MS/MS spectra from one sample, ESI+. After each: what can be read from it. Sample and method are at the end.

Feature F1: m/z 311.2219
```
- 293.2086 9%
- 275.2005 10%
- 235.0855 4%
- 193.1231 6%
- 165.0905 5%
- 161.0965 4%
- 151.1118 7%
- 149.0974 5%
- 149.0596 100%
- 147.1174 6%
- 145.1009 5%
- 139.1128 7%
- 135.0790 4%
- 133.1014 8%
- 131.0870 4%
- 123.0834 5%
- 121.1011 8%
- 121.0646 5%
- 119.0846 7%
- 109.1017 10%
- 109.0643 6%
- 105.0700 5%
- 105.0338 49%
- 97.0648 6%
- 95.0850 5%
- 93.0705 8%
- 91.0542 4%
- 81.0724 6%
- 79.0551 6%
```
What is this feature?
Ion formula probably C18H31O4+. RT = 296 s.
Assigned peaks: 79.0551: C6H7+ | 91.0542: C7H7+ | 93.0705: C7H9+ | 95.0850: C7H11+ | 97.0648: C6H9O+ | 105.0338: C7H5O+ | 105.0700: C8H9+ | 109.0643: C7H9O+ | 109.1017: C8H13+ | 119.0846: C9H11+ | 121.0646: C8H9O+ | 121.1011: C9H13+ | 131.0870: C10H11+ | 133.1014: C10H13+ | 139.1128: C9H15O+ | 145.1009: C11H13+ | 147.1174: C11H15+ | 149.0596: C9H9O2+ | 149.0974: C10H13O+ | 151.1118: C10H15O+ | 161.0965: C11H13O+ | 165.0905: C10H13O2+ | 193.1231: C12H17O2+ | 275.2005: C18H27O2+

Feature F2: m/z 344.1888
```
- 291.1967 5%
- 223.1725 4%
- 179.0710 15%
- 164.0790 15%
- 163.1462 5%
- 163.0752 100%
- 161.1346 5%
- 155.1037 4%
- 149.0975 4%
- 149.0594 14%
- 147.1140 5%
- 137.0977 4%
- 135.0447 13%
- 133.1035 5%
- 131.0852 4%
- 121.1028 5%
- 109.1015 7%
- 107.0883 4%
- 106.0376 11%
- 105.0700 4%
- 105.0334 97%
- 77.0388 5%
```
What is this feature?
Ion formula probably C20H26NO4+. The call may need more than this one scan. RT = 300 s.
Assigned peaks: 77.0388: C6H5+ | 105.0334: C7H5O+ | 105.0700: C8H9+ | 109.1015: C8H13+ | 121.1028: C9H13+ | 131.0852: C10H11+ | 133.1035: C10H13+ | 135.0447: C8H7O2+ | 137.0977: C9H13O+ | 149.0594: C9H9O2+ | 149.0975: C10H13O+ | 161.1346: C12H17+ | 163.0752: C10H11O2+ | 179.0710: C10H11O3+ | 223.1725: C14H23O2+

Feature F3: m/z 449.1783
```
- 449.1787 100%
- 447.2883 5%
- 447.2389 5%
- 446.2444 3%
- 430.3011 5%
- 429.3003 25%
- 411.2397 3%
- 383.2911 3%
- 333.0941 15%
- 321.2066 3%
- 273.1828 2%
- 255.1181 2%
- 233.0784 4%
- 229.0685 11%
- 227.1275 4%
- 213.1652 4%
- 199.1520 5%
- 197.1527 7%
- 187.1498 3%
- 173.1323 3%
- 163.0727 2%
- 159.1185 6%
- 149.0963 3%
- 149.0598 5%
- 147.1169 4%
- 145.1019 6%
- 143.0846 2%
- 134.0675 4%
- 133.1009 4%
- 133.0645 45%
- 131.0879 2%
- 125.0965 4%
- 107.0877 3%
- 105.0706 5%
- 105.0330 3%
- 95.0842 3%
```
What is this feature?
Ion formula probably C21H30NaO9+. A better scan would help confirm this. RT = 305 s.
Assigned peaks: 105.0706: C8H9+ | 107.0877: C8H11+ | 131.0879: C10H11+ | 145.1019: C11H13+ | 159.1185: C12H15+ | 163.0727: C8H12NaO2+ | 187.1498: C14H19+ | 233.0784: C11H14NaO4+ | 273.1828: C16H26NaO2+ | 333.0941: C15H18NaO7+ | 449.1787: C21H30NaO9+ precursor

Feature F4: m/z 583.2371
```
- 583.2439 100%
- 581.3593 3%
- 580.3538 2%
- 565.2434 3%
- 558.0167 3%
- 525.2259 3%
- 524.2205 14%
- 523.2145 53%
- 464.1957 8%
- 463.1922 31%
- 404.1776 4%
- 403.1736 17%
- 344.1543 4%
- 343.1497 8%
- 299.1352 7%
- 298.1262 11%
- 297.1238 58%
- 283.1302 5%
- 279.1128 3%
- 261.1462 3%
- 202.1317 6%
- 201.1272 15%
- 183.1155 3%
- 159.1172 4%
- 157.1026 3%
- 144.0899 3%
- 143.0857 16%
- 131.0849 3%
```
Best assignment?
Ion formula probably C28H39O13+. A better scan would help confirm this. RT = 306 s

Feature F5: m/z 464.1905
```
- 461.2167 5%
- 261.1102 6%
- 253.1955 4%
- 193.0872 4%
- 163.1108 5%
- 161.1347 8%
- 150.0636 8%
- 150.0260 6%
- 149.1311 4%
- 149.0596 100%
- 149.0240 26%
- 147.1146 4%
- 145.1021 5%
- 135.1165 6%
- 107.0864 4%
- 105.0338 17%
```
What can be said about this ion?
C23H30NO9+; most likely C23H26O9 as [M+NH4]+. No structure assigned. Likely class: Benzene and substituted derivatives. A better scan would help confirm this. RT = 310 s.
Chance of each structure for C23H26O9 [M+NH4]+: O=C(OCCOCCOC(=O)c1ccccc1C(=O)OCCOCCO)c1ccccc1 (in silico) 7% | O=C(OCCOCCOCCOCCOC(=O)c1ccccc1C(=O)O)c1ccccc1 (in silico) 6% | none of these 87%
Assigned peaks: 105.0338: C7H5O+ | 107.0864: C8H11+ | 135.1165: C10H15+ | 145.1021: C11H13+ | 149.0240: C8H5O3+ | 149.0596: C9H9O2+ | 161.1347: C12H17+ | 193.0872: C11H13O3+ | 253.1955: C19H25+

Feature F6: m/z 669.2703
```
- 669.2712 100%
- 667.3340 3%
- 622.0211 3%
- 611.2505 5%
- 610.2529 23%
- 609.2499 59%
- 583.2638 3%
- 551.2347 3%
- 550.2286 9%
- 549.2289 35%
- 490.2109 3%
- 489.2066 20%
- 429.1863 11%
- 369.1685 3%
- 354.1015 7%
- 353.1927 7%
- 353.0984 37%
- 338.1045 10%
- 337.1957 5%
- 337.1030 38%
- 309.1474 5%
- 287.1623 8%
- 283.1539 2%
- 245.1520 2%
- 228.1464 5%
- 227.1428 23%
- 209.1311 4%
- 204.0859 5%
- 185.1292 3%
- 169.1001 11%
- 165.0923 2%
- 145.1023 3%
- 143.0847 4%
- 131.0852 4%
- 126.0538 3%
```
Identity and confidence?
Ion formula probably C30H46NaO15+. A better scan would help confirm this. RT = 316 s.
Assigned peaks: 145.1023: C11H13+ | 165.0923: C10H13O2+ | 245.1520: C14H22NaO2+ | 287.1623: C16H24NaO3+ | 369.1685: C20H26NaO5+ | 549.2289: C26H38NaO11+ | 609.2499: C28H42NaO13+ | 669.2712: C30H46NaO15+ precursor

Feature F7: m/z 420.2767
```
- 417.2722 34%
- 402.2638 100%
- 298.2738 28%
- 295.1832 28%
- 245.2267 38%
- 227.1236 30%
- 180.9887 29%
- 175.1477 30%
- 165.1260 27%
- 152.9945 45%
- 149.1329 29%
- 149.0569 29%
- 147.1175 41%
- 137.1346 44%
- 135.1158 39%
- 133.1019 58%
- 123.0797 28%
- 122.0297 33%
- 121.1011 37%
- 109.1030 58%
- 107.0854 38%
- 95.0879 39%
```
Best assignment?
Ion formula probably C24H38NO5+. RT = 316 s.
Assigned peaks: 95.0879: C7H11+ | 107.0854: C8H11+ | 109.1030: C8H13+ | 121.1011: C9H13+ | 123.0797: C8H11O+ | 133.1019: C10H13+ | 137.1346: C10H17+ | 147.1175: C11H15+ | 149.1329: C11H17+ | 175.1477: C13H19+ | 245.2267: C18H29+ | 402.2638: C24H36NO4+

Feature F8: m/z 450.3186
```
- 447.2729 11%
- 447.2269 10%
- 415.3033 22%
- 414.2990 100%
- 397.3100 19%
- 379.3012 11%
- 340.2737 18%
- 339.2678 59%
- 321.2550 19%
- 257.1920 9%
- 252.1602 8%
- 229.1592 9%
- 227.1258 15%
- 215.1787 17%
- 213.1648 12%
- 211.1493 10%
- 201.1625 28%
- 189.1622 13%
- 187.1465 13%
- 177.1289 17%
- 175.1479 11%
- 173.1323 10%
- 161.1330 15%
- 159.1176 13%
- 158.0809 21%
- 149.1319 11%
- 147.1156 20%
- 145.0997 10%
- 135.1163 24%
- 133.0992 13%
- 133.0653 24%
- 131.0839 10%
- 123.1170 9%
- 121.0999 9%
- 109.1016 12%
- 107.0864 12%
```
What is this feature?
Likely Glycoursodeoxycholic acid, CC(CCC(=O)NCC(=O)O)C1CCC2C3C(O)CC4CC(O)CCC4(C)C3CCC12C (C26H43NO5, [M+H]+). A better scan would help confirm this. RT = 320 s.
Chance of each structure for C26H43NO5 [M+H]+: Glycoursodeoxycholic acid, CC(CCC(=O)NCC(=O)O)C1CCC2C3C(O)CC4CC(O)CCC4(C)C3CCC12C 78% | glycodeoxycholic acid, CC(CCC(=O)NCC(=O)O)C1CCC2C3CCC4CC(O)CCC4(C)C3CC(O)C12C 3% | none of these 19%
Assigned peaks: 107.0864: C8H11+ | 109.1016: C8H13+ | 123.1170: C9H15+ | 133.0653: C9H9O+ | 135.1163: C10H15+ | 149.1319: C11H17+ | 158.0809: C7H12NO3+ | 159.1176: C12H15+ | 161.1330: C12H17+ | 173.1323: C13H17+ | 175.1479: C13H19+ | 177.1289: C12H17O+ | 211.1493: C16H19+ | 213.1648: C16H21+ | 215.1787: C16H23+ | 229.1592: C16H21O+ | 252.1602: C14H22NO3+ | 257.1920: C18H25O+ | 339.2678: C24H35O+ | 414.2990: C26H40NO3+

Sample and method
Source: Homo sapiens
Acquired on: maXis
Preparation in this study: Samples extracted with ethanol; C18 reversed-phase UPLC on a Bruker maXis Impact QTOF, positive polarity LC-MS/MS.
Method: C18 RP-UPLC maXis Impact positive mode
Clinical group: healthy late preterm infant
Material: feces
Tags: SEED, untargeted metabolomics, skin, fecal, oral
Accession: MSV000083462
